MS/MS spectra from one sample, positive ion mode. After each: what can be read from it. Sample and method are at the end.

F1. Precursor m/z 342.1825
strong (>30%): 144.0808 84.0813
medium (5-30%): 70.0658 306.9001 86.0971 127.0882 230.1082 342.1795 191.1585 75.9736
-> Small ions: 144.0808 C10H10N+, 86.0971 C5H12N+, 84.0813 C5H10N+, 70.0658 C4H8N+. It comes off at 1.6 min.

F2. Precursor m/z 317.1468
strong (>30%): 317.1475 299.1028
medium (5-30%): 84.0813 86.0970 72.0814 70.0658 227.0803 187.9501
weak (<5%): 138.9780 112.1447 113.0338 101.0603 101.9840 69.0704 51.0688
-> Ion formula probably C15H22N2NaO4+. Class: Carboxylic acids and derivatives. Another ion of the same compound would help confirm this. It comes off at 1.7 min.
Fragment ions: m/z 69.0704 C5H9+ | m/z 70.0658 C4H8N+ | m/z 72.0814 C4H10N+ | m/z 84.0813 C5H10N+ | m/z 86.0970 C5H12N+ | m/z 101.0603 C5H9O2+ | m/z 113.0338 C4H5N2O2+ | m/z 227.0803 C11H12N2NaO2+ loss of C4H10O2 | m/z 317.1475 precursor

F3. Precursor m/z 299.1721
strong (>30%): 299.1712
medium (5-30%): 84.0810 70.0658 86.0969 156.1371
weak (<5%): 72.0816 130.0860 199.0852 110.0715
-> Small ions: 110.0715 C5H8N3+, 86.0969 C5H12N+, 84.0810 C5H10N+, 72.0816 C4H10N+, 70.0658 C4H8N+. It comes off at 1.7 min.

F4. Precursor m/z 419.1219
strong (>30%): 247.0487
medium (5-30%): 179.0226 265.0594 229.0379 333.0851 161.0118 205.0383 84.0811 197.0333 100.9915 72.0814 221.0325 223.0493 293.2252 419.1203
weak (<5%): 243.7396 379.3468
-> Reads as metal adduct ion. It comes off at 1.7 min.

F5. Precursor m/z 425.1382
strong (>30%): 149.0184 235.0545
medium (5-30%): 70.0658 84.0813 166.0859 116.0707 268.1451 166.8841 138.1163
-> Small ions: 116.0707 C5H10NO2+, 84.0813 C5H10N+, 70.0658 C4H8N+. It comes off at 1.7 min.

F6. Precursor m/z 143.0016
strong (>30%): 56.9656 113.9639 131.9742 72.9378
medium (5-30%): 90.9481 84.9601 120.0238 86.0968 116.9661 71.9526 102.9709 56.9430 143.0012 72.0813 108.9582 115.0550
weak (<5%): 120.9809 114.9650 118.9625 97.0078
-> Reads as inorganic or metal-containing ion. It comes off at 1.8 min.

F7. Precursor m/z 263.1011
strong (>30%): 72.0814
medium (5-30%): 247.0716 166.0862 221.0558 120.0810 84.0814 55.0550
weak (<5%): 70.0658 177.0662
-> Neutral losses: C3H6 to 221.0558. Small ions: 120.0810 C8H10N+, 84.0814 C5H10N+, 72.0814 C4H10N+, 55.0550 C4H7+. It comes off at 1.8 min.

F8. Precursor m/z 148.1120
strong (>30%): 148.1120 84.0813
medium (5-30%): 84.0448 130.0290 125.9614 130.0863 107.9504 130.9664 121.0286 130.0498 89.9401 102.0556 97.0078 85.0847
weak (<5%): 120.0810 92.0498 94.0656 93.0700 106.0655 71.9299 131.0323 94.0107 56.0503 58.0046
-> Small ions: 120.0810 C8H10N+, 106.0655 C7H8N+, 94.0656 C6H8N+, 93.0700 C7H9+, 92.0498 C6H6N+, 84.0813 C5H10N+, 56.0503 C3H6N+. It comes off at 1.9 min.

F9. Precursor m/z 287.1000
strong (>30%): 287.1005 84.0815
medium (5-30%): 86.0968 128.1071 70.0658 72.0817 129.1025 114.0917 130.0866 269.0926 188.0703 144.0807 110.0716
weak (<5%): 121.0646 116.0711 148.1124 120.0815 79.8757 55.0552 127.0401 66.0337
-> Ion formula probably C13H16N2NaO4+. Another ion of the same compound would help confirm this. It comes off at 2.1 min.
Fragment ions: m/z 55.0552 C4H7+ | m/z 66.0337 C4H4N+ | m/z 70.0658 C4H8N+ | m/z 72.0817 C4H10N+ | m/z 84.0815 C5H10N+ | m/z 86.0968 C5H12N+ | m/z 114.0917 C6H12NO+ loss of C7H4NNaO3 | m/z 116.0711 C5H10NO2+ loss of C8H6NNaO2 | m/z 120.0815 C8H10N+ loss of C5H6NNaO4 | m/z 121.0646 C8H9O+ loss of C5H7N2NaO3 | m/z 127.0401 C6H7O3+ loss of C7H9N2NaO | m/z 128.1071 C7H14NO+ loss of C6H2NNaO3 | m/z 129.1025 C6H13N2O+ loss of C7H3NaO3 | m/z 130.0866 C6H12NO2+ loss of C7H4NNaO2 | m/z 144.0807 C10H10N+ loss of C3H6NNaO4 | m/z 148.1124 C10H14N+ loss of C3H2NNaO4 | m/z 188.0703 C11H10NO2+ loss of C2H6NNaO2 | m/z 287.1005 precursor

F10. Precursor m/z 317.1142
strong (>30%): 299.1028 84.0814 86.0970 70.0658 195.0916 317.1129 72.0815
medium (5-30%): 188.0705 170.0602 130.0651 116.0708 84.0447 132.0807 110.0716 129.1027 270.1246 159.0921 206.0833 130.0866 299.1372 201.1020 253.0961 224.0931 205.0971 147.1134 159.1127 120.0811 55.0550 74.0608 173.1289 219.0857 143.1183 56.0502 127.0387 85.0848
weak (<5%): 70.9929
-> Small ions: 159.0921 C10H11N2+, 147.1134 C6H15N2O2+, 132.0807 C9H10N+, 130.0866 C6H12NO2+, 130.0651 C9H8N+, 129.1027 C6H13N2O+, 120.0811 C8H10N+, 116.0708 C5H10NO2+, 110.0716 C5H8N3+, 86.0970 C5H12N+, 84.0814 C5H10N+, 84.0447 C4H6NO+, 74.0608 C3H8NO+, 72.0815 C4H10N+, 70.0658 C4H8N+, 56.0502 C3H6N+, 55.0550 C4H7+. Candidate ion formulas, none certain: C16H17N2O5+ 0.16. It comes off at 2.1 min.

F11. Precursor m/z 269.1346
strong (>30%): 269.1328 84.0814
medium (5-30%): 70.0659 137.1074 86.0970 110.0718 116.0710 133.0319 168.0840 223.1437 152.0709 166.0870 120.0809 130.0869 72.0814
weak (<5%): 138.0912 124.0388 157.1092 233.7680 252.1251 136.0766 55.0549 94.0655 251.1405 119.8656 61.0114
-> Small ions: 136.0766 C8H10NO+, 130.0869 C6H12NO2+, 116.0710 C5H10NO2+, 72.0814 C4H10N+, 70.0659 C4H8N+, 55.0549 C4H7+. It comes off at 2.1 min.

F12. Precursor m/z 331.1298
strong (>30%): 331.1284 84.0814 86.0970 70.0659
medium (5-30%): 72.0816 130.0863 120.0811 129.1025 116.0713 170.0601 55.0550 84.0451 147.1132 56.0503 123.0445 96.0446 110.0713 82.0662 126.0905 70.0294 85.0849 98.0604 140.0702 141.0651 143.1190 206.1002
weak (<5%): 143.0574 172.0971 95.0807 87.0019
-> Small ions: 172.0971 C8H14NO3+, 147.1132 C6H15N2O2+, 130.0863 C6H12NO2+, 129.1025 C6H13N2O+, 123.0445 C7H7O2+, 120.0811 C8H10N+, 116.0713 C5H10NO2+, 110.0713 C5H8N3+, 98.0604 C5H8NO+, 96.0446 C5H6NO+, 86.0970 C5H12N+, 84.0814 C5H10N+, 84.0451 C4H6NO+, 72.0816 C4H10N+, 70.0659 C4H8N+, 70.0294 C3H4NO+, 55.0550 C4H7+. Candidate ion formulas, none certain: C17H19N2O5+ 0.10. It comes off at 2.2 min.

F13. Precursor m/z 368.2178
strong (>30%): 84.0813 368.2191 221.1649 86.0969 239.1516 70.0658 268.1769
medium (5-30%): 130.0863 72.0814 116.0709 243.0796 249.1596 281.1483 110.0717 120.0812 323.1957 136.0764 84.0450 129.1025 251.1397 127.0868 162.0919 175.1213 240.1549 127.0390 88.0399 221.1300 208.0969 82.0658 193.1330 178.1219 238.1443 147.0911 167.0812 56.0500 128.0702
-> Ion formula probably C18H30N3O5+. This scan alone may not settle the call. It comes off at 2.2 min.
Fragment ions: m/z 56.0500 C3H6N+ | m/z 70.0658 C4H8N+ | m/z 72.0814 C4H10N+ | m/z 82.0658 C5H8N+ | m/z 84.0450 C4H6NO+ | m/z 84.0813 C5H10N+ | m/z 86.0969 C5H12N+ | m/z 88.0399 C3H6NO2+ | m/z 110.0717 C5H8N3+ | m/z 116.0709 C5H10NO2+ | m/z 120.0812 C8H10N+ | m/z 127.0390 C6H7O3+ | m/z 127.0868 C6H11N2O+ | m/z 128.0702 C6H10NO2+ | m/z 129.1025 C6H13N2O+ | m/z 130.0863 C6H12NO2+ | m/z 136.0764 C8H10NO+ | m/z 147.0911 C9H11N2+ | m/z 162.0919 C10H12NO+ | m/z 167.0812 C8H11N2O2+ | m/z 193.1330 C11H17N2O+ loss of C7H13NO4 | m/z 208.0969 C11H14NO3+ loss of C7H16N2O2 | m/z 221.1649 C13H21N2O+ loss of C5H9NO4 | m/z 238.1443 C13H20NO3+ loss of C5H10N2O2 | m/z 239.1516 C13H21NO3+• | m/z 249.1596 C14H21N2O2+ loss of C4H9NO3 | m/z 251.1397 C13H19N2O3+ loss of C5H11NO2 | m/z 323.1957 C17H27N2O4+ loss of CH3NO | m/z 368.2191 precursor

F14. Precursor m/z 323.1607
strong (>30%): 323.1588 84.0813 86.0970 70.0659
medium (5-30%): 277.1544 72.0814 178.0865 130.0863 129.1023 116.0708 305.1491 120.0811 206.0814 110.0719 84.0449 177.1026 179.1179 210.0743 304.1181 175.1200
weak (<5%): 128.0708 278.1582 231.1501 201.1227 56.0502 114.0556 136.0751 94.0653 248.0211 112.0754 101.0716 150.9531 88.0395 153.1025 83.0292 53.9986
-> Neutral losses: C6H10O4 to 177.1026, C8H13NO5 to 120.0811. Candidate ion formulas, none certain: C16H23N2O5+ 0.77. Top candidate: [M+H]+ of C16H22N2O5. Assuming C16H23N2O5+: fragment formulas: 305.1491 C16H21N2O4+, 277.1544 C15H21N2O3+, 231.1501 C14H19N2O+, 206.0814 C11H12NO3+, 201.1227 C9H17N2O3+, 179.1179 C10H15N2O+, 178.0865 C10H12NO2+, 177.1026 C10H13N2O+, 153.1025 C8H13N2O+, 136.0751 C8H10NO+, 130.0863 C6H12NO2+, 129.1023 C6H13N2O+, 128.0708 C6H10NO2+, 120.0811 C8H10N+, 116.0708 C5H10NO2+, 114.0556 C5H8NO2+, 112.0754 C6H10NO+, 101.0716 C4H9N2O+, 94.0653 C6H8N+, 88.0395 C3H6NO2+, 86.0970 C5H12N+, 84.0813 C5H10N+, 84.0449 C4H6NO+, 72.0814 C4H10N+, 70.0659 C4H8N+, 56.0502 C3H6N+. It comes off at 2.2 min.

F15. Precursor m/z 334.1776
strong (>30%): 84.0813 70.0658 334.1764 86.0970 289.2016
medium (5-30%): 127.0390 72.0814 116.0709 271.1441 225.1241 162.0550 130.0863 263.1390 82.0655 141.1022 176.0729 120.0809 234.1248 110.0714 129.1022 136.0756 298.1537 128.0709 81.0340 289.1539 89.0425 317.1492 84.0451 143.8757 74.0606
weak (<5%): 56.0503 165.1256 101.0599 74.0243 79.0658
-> Ion C14H28N3O4S+, likely [M+H]+ of C14H27N3O4S; structure open. This scan alone may not settle the call. It comes off at 2.3 min.
Ranked candidates for C14H27N3O4S [M+H]+: Ala-Ile-Met, CCC(C)C(NC(=O)C(C)N)C(=O)NC(CCSC)C(=O)O, p=0.34 | other, p=0.66
Fragment ions: m/z 56.0503 C3H6N+ | m/z 70.0658 C4H8N+ | m/z 72.0814 C4H10N+ | m/z 74.0243 C2H4NO2+ | m/z 74.0606 C3H8NO+ | m/z 81.0340 C5H5O+ | m/z 82.0655 C5H8N+ | m/z 84.0451 C4H6NO+ | m/z 84.0813 C5H10N+ | m/z 86.0970 C5H12N+ | m/z 89.0425 C4H9S+ | m/z 101.0599 C5H9O2+ | m/z 110.0714 C5H8N3+ | m/z 116.0709 C5H10NO2+ | m/z 120.0809 C8H10N+ | m/z 127.0390 C6H7O3+ | m/z 128.0709 C6H10NO2+ | m/z 129.1022 C6H13N2O+ | m/z 130.0863 C6H12NO2+ | m/z 136.0756 C8H10NO+ loss of C6H18N2O3S | m/z 141.1022 C7H13N2O+ loss of C7H15NO3S | m/z 162.0550 C9H8NO2+ loss of C5H20N2O2S | m/z 225.1241 C11H17N2O3+ loss of C3H11NOS | m/z 234.1248 C12H16N3O2+ loss of C2H12O2S | m/z 334.1764 precursor

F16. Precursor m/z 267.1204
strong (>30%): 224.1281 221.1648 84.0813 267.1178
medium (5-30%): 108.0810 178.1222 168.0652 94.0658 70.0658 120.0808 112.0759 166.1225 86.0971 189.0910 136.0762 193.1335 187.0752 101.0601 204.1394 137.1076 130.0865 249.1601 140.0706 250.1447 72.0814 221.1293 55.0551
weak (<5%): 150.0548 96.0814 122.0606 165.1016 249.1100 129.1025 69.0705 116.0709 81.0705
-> Small ions: 137.1076 C8H13N2+, 136.0762 C8H10NO+, 130.0865 C6H12NO2+, 120.0808 C8H10N+, 112.0759 C6H10NO+, 108.0810 C7H10N+, 101.0601 C5H9O2+, 94.0658 C6H8N+, 86.0971 C5H12N+, 84.0813 C5H10N+, 72.0814 C4H10N+, 70.0658 C4H8N+. It comes off at 2.3 min.

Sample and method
Organism: Rattus norvegicus
MS platform: Q Exactive
Sample metadata: material: feces; treatment: control diet; extract: methanol-water methanol-water (1:1); strain: Sprague Dawley; method: C18 reverse phase, positive mode, Q Exactive; time: time point 1; latitude and longitude as deposited: 42.06 N, 87.67 W
Study: ONR Primary - Stool and Plasma
